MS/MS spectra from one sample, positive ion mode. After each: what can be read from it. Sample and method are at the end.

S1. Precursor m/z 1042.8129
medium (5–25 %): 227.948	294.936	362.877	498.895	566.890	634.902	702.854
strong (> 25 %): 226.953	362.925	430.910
Ion formula probably C64H109NNaO8+. This ion alone may not settle the call. Much of the strong signal is not assigned to this ion. It comes off at 689 s.

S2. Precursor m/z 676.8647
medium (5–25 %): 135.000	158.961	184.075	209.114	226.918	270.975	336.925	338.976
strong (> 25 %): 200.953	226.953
Likely inorganic or metal-containing ion. Confidence 0.80. It comes off at 648 s.

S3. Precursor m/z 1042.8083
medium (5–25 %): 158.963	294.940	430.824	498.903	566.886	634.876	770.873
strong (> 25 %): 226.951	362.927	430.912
Probably not a sample metabolite as such: salt cluster ion, C15H11O26F6Na14+. Confidence 0.94. It comes off at 656 s.

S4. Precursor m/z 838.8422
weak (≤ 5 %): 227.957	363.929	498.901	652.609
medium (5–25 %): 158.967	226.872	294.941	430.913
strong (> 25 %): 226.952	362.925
Probably not a sample metabolite as such: salt cluster ion, C12H8O20F6Na11+. Confidence 0.89. It comes off at 669 s.

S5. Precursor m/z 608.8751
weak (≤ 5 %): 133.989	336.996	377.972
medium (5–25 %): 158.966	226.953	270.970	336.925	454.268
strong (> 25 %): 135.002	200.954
Likely inorganic or metal-containing ion. Confidence 0.80. It comes off at 725 s.

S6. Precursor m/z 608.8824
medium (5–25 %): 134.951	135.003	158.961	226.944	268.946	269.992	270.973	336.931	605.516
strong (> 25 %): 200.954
Likely inorganic or metal-containing ion. Confidence 0.80. It comes off at 694 s.

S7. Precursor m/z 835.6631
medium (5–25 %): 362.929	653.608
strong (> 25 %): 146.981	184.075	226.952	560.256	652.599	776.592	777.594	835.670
Composition C47H93N2NaO6P+; not identified further. It comes off at 732 s.

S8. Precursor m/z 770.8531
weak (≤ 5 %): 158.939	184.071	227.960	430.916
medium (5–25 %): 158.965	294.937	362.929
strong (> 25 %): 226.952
Probably not a sample metabolite as such: salt cluster ion, C11H7O18F6Na10+. Confidence 0.90. It comes off at 649 s.

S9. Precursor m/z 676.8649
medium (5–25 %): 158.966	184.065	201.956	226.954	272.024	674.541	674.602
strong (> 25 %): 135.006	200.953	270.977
Likely inorganic or metal-containing ion. Confidence 0.80. It comes off at 673 s.

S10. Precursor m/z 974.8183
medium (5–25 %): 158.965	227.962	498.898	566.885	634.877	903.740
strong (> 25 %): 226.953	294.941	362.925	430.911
Ion formula probably C63H108NO6+. This scan alone may not settle the call. Much of the strong signal is not assigned to this ion. It comes off at 699 s.

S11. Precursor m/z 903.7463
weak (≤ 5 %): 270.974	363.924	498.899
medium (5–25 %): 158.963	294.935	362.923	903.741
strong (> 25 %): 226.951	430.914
Ion formula probably C57H100NaO6+. This ion alone may not settle the call. Much of the strong signal is not assigned to this ion. It comes off at 687 s.

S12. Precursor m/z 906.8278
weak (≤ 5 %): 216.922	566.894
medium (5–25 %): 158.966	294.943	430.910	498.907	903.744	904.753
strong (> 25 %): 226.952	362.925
Probably not a sample metabolite as such: salt cluster ion, C13H13O26Na14+. Confidence 0.90. It comes off at 652 s.

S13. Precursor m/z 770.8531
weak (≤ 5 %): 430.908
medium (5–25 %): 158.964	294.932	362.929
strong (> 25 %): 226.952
Probably not a sample metabolite as such: salt cluster ion, C11H7O18F6Na10+. Confidence 0.90. It comes off at 680 s.

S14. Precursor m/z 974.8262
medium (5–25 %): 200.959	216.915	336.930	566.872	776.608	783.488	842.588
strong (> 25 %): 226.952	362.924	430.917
Ion formula probably C63H108NO6+. This scan alone may not settle the call. Much of the strong signal is not assigned to this ion. It comes off at 729 s.

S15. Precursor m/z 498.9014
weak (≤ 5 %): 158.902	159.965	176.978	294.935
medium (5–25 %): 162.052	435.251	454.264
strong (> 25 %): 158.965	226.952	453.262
Likely inorganic or metal-containing ion. Confidence 0.80. It comes off at 675 s.

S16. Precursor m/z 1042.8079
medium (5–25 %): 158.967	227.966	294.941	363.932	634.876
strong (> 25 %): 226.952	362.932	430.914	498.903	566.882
Probably not a sample metabolite as such: salt cluster ion, C15H13O28F3Na15+. Confidence 0.95. It comes off at 720 s.

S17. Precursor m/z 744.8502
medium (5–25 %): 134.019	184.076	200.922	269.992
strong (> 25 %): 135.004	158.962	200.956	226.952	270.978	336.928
Probably not a sample metabolite as such: salt cluster ion, C9H11N2O22Na9K+. Confidence 0.62. It comes off at 684 s.

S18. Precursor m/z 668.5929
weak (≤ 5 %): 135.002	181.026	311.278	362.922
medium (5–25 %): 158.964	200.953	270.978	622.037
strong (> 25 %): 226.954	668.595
Likely inorganic or metal-containing ion. Confidence 0.80. It comes off at 641 s.

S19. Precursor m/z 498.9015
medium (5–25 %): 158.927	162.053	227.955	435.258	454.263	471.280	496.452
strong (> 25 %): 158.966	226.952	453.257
Likely inorganic or metal-containing ion. Confidence 0.80. It comes off at 644 s.

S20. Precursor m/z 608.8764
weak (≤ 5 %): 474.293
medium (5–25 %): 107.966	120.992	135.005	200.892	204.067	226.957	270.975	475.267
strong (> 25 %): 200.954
Likely inorganic or metal-containing ion. Confidence 0.80. It comes off at 662 s.

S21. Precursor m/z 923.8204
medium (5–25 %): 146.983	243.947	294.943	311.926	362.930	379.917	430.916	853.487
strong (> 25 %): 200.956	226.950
Probably not a sample metabolite as such: salt cluster ion, C13H16NO24Na12K2+. This scan alone may not settle the call. Confidence 0.68. It comes off at 727 s.

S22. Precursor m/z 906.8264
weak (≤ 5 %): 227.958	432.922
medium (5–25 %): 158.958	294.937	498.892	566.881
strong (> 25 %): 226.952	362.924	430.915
Probably not a sample metabolite as such: salt cluster ion, C13H13O26Na14+. Confidence 0.90. It comes off at 684 s.

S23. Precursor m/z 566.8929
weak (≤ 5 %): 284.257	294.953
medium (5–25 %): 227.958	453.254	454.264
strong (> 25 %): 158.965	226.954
Likely inorganic or metal-containing ion. Confidence 0.80. It comes off at 644 s.

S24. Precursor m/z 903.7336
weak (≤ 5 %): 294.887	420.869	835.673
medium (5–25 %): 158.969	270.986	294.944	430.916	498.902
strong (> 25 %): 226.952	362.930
Ion formula probably C57H100NaO6+. This ion alone may not settle the call. Much of the strong signal is not assigned to this ion. It comes off at 647 s.

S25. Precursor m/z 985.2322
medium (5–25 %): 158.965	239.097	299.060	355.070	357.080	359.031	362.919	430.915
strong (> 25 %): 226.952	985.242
Likely siloxane background ion. This scan alone may not settle the call. Confidence 0.93. It comes off at 713 s.

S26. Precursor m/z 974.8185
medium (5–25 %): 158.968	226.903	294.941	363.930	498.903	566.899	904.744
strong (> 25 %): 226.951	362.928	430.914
Probably not a sample metabolite as such: salt cluster ion, C14H14O28Na15+. Confidence 0.65. It comes off at 666 s.

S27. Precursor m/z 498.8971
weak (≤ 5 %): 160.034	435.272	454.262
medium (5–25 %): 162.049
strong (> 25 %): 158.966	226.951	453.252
Likely inorganic or metal-containing ion. This scan alone may not settle the call. Confidence 0.68. It comes off at 706 s.

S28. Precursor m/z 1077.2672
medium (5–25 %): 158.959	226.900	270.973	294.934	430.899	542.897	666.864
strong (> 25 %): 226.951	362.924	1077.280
Likely siloxane background ion. This scan alone may not settle the call. Confidence 0.93. It comes off at 650 s.

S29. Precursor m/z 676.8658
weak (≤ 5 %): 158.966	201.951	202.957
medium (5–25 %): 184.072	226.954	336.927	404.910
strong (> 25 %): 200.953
Likely inorganic or metal-containing ion. Confidence 0.80. It comes off at 739 s.

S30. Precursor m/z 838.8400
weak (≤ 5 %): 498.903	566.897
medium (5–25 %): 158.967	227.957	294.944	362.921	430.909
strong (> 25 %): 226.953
Probably not a sample metabolite as such: salt cluster ion, C12H8O20F6Na11+. Confidence 0.89. It comes off at 703 s.

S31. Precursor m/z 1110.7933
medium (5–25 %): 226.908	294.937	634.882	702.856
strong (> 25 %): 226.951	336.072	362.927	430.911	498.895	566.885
Probably not a sample metabolite as such: salt cluster ion, C16H12O28F6Na15+. Confidence 0.90. It comes off at 700 s.

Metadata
Source given for the study: animalia
Acquired on: maXis
Preparation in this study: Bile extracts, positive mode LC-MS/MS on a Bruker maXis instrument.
Method: positive mode LC-MS/MS, maXis
Material: bile
Dataset: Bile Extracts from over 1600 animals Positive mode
Keywords: Bile Acids, Animals, Bile Salts
